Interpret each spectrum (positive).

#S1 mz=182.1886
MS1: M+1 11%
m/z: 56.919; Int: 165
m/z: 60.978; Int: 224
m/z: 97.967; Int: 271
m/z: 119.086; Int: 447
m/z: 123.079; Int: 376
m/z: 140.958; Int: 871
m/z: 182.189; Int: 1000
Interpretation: Ion formula probably C12H24N+. Much of the strong signal is not assigned to this ion. Eluted at 4.8 min. Collision energy 10.

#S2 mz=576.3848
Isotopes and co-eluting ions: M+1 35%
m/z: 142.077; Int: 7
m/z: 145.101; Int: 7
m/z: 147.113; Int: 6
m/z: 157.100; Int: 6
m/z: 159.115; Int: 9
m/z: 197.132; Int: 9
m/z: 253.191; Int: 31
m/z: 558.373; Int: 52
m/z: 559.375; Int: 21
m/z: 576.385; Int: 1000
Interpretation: Ion formula probably C33H54NO7+. This scan alone may not settle the call. Eluted at 4.9 min. Collision energy 10.

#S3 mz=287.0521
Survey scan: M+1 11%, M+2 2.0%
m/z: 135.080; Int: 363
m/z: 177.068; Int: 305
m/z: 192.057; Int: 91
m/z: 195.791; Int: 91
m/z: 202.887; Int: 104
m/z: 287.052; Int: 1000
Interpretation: Tentative formulas, best first: C15H11O6+, score 0.52. If right, neutral C15H10O6, [M+H]+. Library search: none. Eluted at 4.8 min. Collision energy 10.

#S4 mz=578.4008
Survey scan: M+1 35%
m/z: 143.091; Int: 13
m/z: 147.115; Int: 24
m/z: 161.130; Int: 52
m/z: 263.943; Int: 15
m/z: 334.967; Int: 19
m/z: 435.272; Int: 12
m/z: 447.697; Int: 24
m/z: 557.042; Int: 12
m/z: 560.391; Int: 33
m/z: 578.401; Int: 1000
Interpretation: Losses from the precursor: H2O to 560.391. No confident formula. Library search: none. Eluted at 4.6 min. Collision energy 10.

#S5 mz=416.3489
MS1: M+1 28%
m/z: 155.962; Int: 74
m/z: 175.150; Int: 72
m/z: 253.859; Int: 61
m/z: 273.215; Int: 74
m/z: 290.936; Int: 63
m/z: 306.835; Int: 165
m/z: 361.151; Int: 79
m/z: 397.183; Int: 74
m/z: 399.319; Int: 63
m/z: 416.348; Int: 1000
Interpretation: The ion is C27H46NO2+. This scan alone may not settle the call. Eluted at 4.6 min. Collision energy 10.

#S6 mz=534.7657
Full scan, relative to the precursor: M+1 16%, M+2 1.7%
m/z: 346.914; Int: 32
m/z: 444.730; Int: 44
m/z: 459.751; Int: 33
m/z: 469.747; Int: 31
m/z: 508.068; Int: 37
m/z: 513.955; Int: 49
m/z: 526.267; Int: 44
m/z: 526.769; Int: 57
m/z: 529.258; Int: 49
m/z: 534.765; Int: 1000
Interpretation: Likely multiply charged ion. This ion alone may not settle the call. Eluted at 4.7 min. Collision energy 10.

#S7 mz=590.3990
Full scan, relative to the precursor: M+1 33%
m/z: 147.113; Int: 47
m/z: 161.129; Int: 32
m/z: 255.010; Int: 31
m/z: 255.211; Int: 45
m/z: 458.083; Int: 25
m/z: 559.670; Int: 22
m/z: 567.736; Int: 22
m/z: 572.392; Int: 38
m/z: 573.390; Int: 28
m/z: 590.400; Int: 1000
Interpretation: Losses from the precursor: H2O to 572.392. No confident formula. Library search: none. Eluted at 4.7 min. Collision energy 10.

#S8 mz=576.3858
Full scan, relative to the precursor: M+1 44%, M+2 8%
m/z: 147.116; Int: 6 <C11H15+>
m/z: 157.100; Int: 14 <C12H13+>
m/z: 253.193; Int: 27 <C19H25+>
m/z: 254.197; Int: 6
m/z: 558.375; Int: 66 <C33H52NO6+>
m/z: 559.378; Int: 22
m/z: 576.386; Int: 1000 <precursor>
Interpretation: Tentatively 3beta-{O-glucopyranosyloxy}-22alphaN-spirosol-5-ene, CC1CCC2(NC1)OC1CC3C4CC=C5CC(OC6OC(CO)C(O)C(O)C6O)CCC5(C)C4CCC3(C)C1C2C or a related isomer (C33H53NO7, [M+H]+). Class: Steroids and steroid derivatives. Eluted at 4.9 min. Collision energy 10.
Ranked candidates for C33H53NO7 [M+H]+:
  3beta-{O-glucopyranosyloxy}-22alphaN-spirosol-5-ene, CC1CCC2(NC1)OC1CC3C4CC=C5CC(OC6OC(CO)C(O)C(O)C6O)CCC5(C)C4CCC3(C)C1C2C 0.53
  none of these 0.47

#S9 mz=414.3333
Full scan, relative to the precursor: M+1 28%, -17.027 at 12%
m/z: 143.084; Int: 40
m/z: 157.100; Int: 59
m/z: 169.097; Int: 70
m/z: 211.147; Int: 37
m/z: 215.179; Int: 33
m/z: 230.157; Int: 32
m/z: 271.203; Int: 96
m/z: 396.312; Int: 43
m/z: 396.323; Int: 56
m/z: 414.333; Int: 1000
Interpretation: The ion is C27H44NO2+. Possibly formed in the source. Eluted at 4.9 min. Collision energy 10.

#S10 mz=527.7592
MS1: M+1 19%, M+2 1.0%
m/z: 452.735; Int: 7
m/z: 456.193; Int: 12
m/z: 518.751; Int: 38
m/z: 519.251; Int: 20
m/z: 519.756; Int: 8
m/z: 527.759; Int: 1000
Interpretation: Likely multiply charged ion. This ion alone may not settle the call. Eluted at 4.9 min. Collision energy 10.

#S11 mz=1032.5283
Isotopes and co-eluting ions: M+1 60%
m/z: 396.323; Int: 8 <C27H42NO+>
m/z: 414.335; Int: 34 <C27H44NO2+>
m/z: 576.384; Int: 11
m/z: 577.388; Int: 6 <C37H53O5+>
m/z: 1032.531; Int: 1000 <precursor>
Interpretation: Ion C50H82NO21+, likely [M+H]+ of C50H81NO21; structure open. Class: Steroids and steroid derivatives. Eluted at 4.9 min. Collision energy 10.

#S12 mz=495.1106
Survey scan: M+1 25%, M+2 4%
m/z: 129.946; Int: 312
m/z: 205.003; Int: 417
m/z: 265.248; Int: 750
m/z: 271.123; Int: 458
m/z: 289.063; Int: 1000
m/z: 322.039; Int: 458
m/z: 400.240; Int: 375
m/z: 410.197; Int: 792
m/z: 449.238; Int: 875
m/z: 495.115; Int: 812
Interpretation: The ion is C22H23O13+. This scan alone may not settle the call. Much of the strong signal is not assigned to this ion. Eluted at 4.7 min. Collision energy 10.

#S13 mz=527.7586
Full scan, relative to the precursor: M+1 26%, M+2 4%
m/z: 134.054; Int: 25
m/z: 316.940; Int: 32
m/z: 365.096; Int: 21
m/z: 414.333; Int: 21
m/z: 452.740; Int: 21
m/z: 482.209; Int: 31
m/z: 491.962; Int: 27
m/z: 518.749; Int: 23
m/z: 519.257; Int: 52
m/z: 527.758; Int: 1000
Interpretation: Likely multiply charged ion. This ion alone may not settle the call. Eluted at 4.8 min. Collision energy 10.

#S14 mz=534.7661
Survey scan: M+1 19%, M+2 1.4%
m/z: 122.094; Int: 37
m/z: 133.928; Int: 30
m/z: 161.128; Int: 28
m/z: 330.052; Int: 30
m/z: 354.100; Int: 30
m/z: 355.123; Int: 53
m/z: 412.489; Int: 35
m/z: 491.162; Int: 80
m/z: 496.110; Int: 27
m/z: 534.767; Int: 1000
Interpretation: Likely multiply charged ion. This ion alone may not settle the call. Eluted at 4.7 min. Collision energy 10.

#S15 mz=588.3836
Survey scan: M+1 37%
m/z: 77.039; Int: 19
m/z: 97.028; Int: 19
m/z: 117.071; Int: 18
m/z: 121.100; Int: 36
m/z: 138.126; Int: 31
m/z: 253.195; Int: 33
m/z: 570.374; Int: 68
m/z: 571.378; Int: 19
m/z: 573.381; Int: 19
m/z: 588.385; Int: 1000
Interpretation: Losses from the precursor: H2O to 570.374. No confident formula. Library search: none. Eluted at 4.7 min. Collision energy 10.

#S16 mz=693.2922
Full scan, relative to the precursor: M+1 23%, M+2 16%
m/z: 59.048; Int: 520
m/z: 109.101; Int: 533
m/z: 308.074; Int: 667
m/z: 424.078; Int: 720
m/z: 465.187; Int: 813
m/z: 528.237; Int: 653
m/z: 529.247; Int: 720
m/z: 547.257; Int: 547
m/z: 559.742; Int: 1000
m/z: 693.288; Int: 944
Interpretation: Likely multiply charged ion. This ion alone may not settle the call. Eluted at 4.9 min. Collision energy 10.

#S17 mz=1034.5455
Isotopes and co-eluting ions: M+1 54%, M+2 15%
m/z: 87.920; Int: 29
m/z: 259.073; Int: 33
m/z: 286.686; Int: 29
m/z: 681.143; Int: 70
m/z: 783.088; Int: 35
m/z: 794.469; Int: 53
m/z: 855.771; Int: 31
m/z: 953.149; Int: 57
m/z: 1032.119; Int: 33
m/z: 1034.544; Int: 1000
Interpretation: Ion formula probably C50H84NO21+. Eluted at 4.6 min. Collision energy 10.

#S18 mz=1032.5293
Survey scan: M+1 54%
m/z: 396.323; Int: 12 <C27H42NO+>
m/z: 414.332; Int: 26
m/z: 415.336; Int: 12
m/z: 576.384; Int: 9
m/z: 577.383; Int: 5 <C37H53O5+>
m/z: 1032.529; Int: 1000 <precursor>
Interpretation: Tentatively CC1CC(O)C2C(C)C3C(CC4C5CC=C6CC(OC7OC(CO)C(OC8OC(CO)C(O)C(OC9OCC(O)C(O)C9O)C8OC8OC(CO)C(O)C(O)C8O)C(O)C7O)CCC6(C)C5CCC43C)N2C1 or a related isomer (C50H81NO21, [M+H]+). Eluted at 4.9 min. Collision energy 10.

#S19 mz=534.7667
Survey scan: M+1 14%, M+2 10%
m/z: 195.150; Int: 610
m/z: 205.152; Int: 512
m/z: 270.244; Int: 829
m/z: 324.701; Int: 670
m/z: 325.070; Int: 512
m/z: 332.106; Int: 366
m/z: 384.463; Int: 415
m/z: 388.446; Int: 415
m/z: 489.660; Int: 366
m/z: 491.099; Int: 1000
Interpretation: Likely multiply charged ion. This ion alone may not settle the call. Eluted at 4.8 min. Collision energy 10.

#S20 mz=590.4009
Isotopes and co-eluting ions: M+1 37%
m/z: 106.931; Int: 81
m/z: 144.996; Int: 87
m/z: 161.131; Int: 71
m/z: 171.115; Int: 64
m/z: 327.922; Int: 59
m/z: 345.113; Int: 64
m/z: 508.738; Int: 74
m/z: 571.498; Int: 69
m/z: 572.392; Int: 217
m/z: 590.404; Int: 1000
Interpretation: Losses from the precursor: H2O to 572.392. No confident formula. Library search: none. Eluted at 4.7 min. Collision energy 10.

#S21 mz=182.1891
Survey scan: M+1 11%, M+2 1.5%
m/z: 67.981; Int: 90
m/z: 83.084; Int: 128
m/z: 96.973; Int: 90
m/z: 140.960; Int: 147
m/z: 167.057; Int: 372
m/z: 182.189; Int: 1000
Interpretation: Ion formula probably C12H24N+. Eluted at 4.6 min. Collision energy 10.

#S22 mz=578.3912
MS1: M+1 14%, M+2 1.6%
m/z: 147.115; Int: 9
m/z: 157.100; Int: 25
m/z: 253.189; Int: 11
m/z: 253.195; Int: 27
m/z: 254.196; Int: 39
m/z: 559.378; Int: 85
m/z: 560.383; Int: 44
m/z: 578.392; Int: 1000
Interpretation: The ion is C33H54NO7+. The selected precursor is its M+2 isotope peak. Eluted at 4.9 min. Collision energy 10.

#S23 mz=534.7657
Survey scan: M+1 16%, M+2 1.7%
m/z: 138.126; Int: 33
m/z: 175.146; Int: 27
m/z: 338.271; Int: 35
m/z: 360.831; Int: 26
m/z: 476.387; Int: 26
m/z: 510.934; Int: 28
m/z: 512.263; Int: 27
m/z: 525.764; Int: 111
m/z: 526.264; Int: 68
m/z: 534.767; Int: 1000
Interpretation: Likely multiply charged ion. This ion alone may not settle the call. Eluted at 4.7 min. Collision energy 10.

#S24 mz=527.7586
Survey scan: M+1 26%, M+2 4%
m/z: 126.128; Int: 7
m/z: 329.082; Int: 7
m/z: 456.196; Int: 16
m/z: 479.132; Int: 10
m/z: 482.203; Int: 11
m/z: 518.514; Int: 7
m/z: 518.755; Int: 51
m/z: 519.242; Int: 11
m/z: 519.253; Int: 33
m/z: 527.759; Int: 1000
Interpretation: Likely multiply charged ion. This ion alone may not settle the call. Eluted at 4.9 min. Collision energy 10.

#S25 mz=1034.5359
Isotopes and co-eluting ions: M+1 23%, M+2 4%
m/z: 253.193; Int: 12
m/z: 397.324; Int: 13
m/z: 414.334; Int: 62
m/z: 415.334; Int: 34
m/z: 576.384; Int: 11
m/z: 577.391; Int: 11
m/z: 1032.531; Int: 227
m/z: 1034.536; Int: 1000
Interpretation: Tentatively Dehydrotomatine, CC1CCC2(NC1)OC1CC3C4CC=C5CC(OC6OC(CO)C(OC7OC(CO)C(O)C(OC8OCC(O)C(O)C8O)C7OC7OC(CO)C(O)C(O)C7O)C(O)C6O)CCC5(C)C4CCC3(C)C1C2C or a related isomer (C50H81NO21, [M+H]+). The selected precursor is its M+2 isotope peak. Eluted at 4.9 min. Collision energy 10.

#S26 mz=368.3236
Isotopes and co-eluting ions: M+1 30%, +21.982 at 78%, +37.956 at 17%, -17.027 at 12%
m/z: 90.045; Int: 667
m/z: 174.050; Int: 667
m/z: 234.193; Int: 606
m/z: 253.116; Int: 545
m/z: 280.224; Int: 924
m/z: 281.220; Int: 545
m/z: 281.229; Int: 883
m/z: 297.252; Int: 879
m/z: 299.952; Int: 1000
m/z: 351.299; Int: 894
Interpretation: Losses from the precursor: NH3 to 351.299. No confident formula. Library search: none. Eluted at 4.7 min. Collision energy 10.

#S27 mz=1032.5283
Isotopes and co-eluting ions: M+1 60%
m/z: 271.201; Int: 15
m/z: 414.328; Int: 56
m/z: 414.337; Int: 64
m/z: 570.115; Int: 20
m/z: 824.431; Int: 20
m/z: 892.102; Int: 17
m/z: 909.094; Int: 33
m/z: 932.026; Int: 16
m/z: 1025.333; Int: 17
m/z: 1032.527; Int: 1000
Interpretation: Tentatively Dehydrotomatine, CC1CCC2(NC1)OC1CC3C4CC=C5CC(OC6OC(CO)C(OC7OC(CO)C(O)C(OC8OCC(O)C(O)C8O)C7OC7OC(CO)C(O)C(O)C7O)C(O)C6O)CCC5(C)C4CCC3(C)C1C2C or a related isomer (C50H81NO21, [M+H]+). Eluted at 4.9 min. Collision energy 10.

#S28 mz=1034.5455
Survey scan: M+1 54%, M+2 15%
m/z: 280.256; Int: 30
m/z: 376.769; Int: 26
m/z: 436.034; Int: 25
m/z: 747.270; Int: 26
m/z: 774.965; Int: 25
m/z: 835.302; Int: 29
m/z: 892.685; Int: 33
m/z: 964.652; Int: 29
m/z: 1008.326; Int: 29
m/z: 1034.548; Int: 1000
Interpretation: Ion formula probably C50H84NO21+. Eluted at 4.6 min. Collision energy 10.

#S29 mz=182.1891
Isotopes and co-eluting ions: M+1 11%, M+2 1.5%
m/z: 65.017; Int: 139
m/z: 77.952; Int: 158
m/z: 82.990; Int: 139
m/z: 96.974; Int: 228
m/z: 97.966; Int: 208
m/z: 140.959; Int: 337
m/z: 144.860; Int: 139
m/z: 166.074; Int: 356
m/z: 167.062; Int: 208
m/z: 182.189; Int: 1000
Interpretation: The ion is C12H24N+. This scan alone may not settle the call. Much of the strong signal is not assigned to this ion. Eluted at 4.6 min. Collision energy 10.

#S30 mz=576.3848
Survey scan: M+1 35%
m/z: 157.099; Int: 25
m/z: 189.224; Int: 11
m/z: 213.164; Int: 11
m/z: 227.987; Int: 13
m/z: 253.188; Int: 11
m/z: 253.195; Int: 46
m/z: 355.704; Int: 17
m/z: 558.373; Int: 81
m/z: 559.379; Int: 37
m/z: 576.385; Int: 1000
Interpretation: Ion formula probably C33H54NO7+. Eluted at 4.8 min. Collision energy 10.

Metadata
Instrument: Waters SYNAPT G2-S
